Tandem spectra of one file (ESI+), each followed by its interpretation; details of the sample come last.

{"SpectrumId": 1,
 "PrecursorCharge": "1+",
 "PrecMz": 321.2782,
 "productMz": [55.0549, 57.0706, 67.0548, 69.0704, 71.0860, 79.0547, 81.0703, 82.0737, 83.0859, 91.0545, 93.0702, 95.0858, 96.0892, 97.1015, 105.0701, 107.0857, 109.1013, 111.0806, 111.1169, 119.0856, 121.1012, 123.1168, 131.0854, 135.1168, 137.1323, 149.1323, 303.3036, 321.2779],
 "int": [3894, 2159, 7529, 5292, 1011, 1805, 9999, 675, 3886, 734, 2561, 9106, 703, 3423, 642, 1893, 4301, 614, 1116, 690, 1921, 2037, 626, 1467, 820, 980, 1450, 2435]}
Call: Tentatively the lipid FA 20:2;O methyl ester (C21H38O3, [M+H-H2O]+). Estimated probability 0.84. Elutes at 3.6 min.
Peaks: 321.2779: C21H37O2+ (precursor); 149.1323: C11H17+; 137.1323: C10H17+; 135.1168: C10H15+; 131.0854: C10H11+; 123.1168: C9H15+; 121.1012: C9H13+; 119.0856: C9H11+; 111.1169: C8H15+; 111.0806: C7H11O+; 109.1013: C8H13+; 107.0857: C8H11+; 105.0701: C8H9+; 97.1015: C7H13+; 95.0858: C7H11+; 93.0702: C7H9+; 91.0545: C7H7+; 83.0859: C6H11+; 81.0703: C6H9+; 79.0547: C6H7+; 71.0860: C5H11+; 69.0704: C5H9+; 67.0548: C5H7+; 57.0706: C4H9+; 55.0549: C4H7+

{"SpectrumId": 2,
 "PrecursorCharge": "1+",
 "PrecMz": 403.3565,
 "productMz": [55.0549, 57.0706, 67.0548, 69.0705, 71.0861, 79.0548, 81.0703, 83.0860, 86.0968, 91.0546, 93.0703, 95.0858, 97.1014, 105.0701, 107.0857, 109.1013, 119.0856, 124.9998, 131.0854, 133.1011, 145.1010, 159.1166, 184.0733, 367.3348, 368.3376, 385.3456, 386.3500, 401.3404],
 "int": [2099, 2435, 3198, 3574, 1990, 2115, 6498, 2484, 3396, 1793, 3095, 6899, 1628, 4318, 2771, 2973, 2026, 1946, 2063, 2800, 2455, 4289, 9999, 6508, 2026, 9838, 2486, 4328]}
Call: Fragments with one fitting formula: 159.1166 C12H15+, 145.1010 C11H13+, 133.1011 C10H13+, 131.0854 C10H11+, 119.0856 C9H11+, 109.1013 C8H13+, 107.0857 C8H11+, 105.0701 C8H9+, 97.1014 C7H13+, 95.0858 C7H11+, 93.0703 C7H9+, 91.0546 C7H7+, 86.0968 C5H12N+, 83.0860 C6H11+, 81.0703 C6H9+, 79.0548 C6H7+, 71.0861 C5H11+, 69.0705 C5H9+, 67.0548 C5H7+, 57.0706 C4H9+, 55.0549 C4H7+. Commonly read as 91.0546 (benzyl or tropylium), though other structures fit. Elutes at 3.6 min.

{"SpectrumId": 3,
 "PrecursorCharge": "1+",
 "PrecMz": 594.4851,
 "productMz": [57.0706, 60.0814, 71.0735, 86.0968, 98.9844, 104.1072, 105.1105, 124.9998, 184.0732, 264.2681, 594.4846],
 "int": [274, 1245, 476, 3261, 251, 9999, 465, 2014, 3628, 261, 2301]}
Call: Probably LPC O-24:0, C32H68NO6P, as [M+H]+. Estimated probability 0.78. Elutes at 3.6 min.
Peaks: 594.4846: C32H69NO6P+ (precursor); 184.0732: C5H15NO4P+; 124.9998: C2H6O4P+; 104.1072: C5H14NO+; 86.0968: C5H12N+; 60.0814: C3H10N+

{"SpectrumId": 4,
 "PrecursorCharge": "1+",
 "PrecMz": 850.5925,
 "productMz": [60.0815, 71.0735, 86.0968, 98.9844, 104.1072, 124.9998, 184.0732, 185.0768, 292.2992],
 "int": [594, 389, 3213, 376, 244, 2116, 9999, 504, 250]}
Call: Tentatively the lipid PC 40:6;O (C48H84NO9P, [M+H]+). Estimated probability 0.68. Elutes at 3.6 min.
Peaks: 184.0732: C5H15NO4P+; 124.9998: C2H6O4P+; 86.0968: C5H12N+; 60.0815: C3H10N+

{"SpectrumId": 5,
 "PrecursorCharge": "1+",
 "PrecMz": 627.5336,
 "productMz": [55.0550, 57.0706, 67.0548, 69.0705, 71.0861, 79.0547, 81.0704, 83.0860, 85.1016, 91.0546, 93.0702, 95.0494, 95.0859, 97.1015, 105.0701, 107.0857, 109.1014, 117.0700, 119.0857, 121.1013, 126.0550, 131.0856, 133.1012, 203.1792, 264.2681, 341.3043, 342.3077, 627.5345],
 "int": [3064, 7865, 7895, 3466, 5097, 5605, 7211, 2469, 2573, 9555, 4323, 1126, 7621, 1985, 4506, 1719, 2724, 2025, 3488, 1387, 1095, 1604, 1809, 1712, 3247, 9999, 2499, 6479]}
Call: Ion formula probably C41H71O4+. Estimated probability 0.51. Elutes at 3.6 min.
Peaks: 627.5345: C41H71O4+ (precursor); 341.3043: C21H41O3+; 203.1792: C15H23+; 133.1012: C10H13+; 131.0856: C10H11+; 121.1013: C9H13+; 119.0857: C9H11+; 117.0700: C9H9+; 109.1014: C8H13+; 107.0857: C8H11+; 105.0701: C8H9+; 97.1015: C7H13+; 95.0859: C7H11+; 95.0494: C6H7O+; 93.0702: C7H9+; 91.0546: C7H7+; 85.1016: C6H13+; 83.0860: C6H11+; 81.0704: C6H9+; 79.0547: C6H7+; 71.0861: C5H11+; 69.0705: C5H9+; 67.0548: C5H7+; 57.0706: C4H9+; 55.0550: C4H7+

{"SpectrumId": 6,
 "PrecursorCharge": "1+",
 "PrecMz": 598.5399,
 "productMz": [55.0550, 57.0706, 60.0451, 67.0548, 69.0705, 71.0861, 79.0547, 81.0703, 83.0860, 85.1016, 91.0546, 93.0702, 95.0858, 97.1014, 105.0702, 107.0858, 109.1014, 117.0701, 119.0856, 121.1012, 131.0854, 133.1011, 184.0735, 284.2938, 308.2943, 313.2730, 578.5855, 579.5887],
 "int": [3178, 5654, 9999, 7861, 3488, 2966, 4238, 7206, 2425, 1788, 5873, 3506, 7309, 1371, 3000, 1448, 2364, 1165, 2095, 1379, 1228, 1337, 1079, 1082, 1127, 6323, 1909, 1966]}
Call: Ion formula C36H72NO5+; adduct and structure open. A better scan would help confirm this. Estimated probability 0.91. Elutes at 3.6 min.
Peaks: 313.2730: C19H37O3+; 308.2943: C20H38NO+; 184.0735: C9H12O4+•; 133.1011: C10H13+; 131.0854: C10H11+; 121.1012: C9H13+; 119.0856: C9H11+; 117.0701: C9H9+; 109.1014: C8H13+; 107.0858: C8H11+; 105.0702: C8H9+; 97.1014: C7H13+; 95.0858: C7H11+; 93.0702: C7H9+; 91.0546: C7H7+; 85.1016: C6H13+; 83.0860: C6H11+; 81.0703: C6H9+; 79.0547: C6H7+; 71.0861: C5H11+; 69.0705: C5H9+; 67.0548: C5H7+; 60.0451: C2H6NO+; 57.0706: C4H9+; 55.0550: C4H7+

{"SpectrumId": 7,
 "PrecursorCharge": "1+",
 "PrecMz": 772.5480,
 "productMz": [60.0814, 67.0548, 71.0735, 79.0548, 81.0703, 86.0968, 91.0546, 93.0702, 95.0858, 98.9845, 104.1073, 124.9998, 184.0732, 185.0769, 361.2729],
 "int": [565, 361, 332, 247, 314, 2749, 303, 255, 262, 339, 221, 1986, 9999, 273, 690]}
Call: Probably PC 34:3;O, C42H78NO9P, as [M+H]+. Estimated probability 0.85. Elutes at 3.6 min.
Peaks: 361.2729: C23H37O3+; 184.0732: C5H15NO4P+; 124.9998: C2H6O4P+; 86.0968: C5H12N+; 60.0814: C3H10N+

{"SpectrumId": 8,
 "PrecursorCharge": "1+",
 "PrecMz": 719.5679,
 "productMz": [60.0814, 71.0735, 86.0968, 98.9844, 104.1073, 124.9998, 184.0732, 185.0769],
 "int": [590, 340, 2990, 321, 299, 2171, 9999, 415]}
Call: C39H80N2O7P+; most likely C39H79N2O7P as [M+H]+. No structure assigned. Estimated probability 0.87. Elutes at 3.7 min.
Peaks: 184.0732: C5H15NO4P+; 124.9998: C2H6O4P+; 86.0968: C5H12N+; 60.0814: C3H10N+

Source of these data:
Organism: Mus musculus
MS platform: Q Exactive Plus
Preparation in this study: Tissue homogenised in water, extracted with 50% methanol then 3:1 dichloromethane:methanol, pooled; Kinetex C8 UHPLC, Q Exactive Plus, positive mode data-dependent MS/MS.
Sample: health: healthy; treatment: uninfected, no treatment; material: oesophagus; method: C8 column, positive mode, Q Exactive Plus; strain: C3H/HeJ; time: 17 days after infection
Data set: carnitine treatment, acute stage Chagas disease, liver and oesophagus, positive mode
